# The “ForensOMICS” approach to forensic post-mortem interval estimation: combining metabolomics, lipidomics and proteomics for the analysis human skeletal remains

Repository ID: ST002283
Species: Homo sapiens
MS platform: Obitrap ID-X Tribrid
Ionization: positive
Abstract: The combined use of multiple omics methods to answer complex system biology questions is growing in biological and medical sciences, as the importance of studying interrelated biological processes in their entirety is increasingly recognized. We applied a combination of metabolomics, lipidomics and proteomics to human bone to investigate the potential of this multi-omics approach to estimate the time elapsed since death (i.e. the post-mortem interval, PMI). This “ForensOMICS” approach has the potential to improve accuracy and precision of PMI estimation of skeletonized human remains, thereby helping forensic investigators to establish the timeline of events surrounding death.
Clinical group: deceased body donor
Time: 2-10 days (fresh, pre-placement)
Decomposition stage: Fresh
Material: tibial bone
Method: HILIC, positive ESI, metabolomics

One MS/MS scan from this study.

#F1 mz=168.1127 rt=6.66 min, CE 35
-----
  69.954;381
  70.065;999 "C4H8N+ loss of C4H6N2O"
  108.140;434
  109.075;845 "C6H9N2+ loss of C2H5NO"
  144.839;395
  168.112;599 "precursor"
-----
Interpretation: C8H14N3O+; most likely C8H13N3O as [M+H]+. No structure assigned.
Possible structures for C8H13N3O [M+H]+ (probability): 2-[1-(cyanomethyl)pyrrolidin-2-yl]acetamide, N#CCN1CCCC1CC(N)=O (14%); CC(=O)NN=C1C=CN(C)CC1 (in silico) (7%); 5-methyl-3-(pyrrolidin-2-ylmethyl)-1,2,4-oxadiazole, Cc1nc(CC2CCCN2)no1 (4%); not listed (75%)
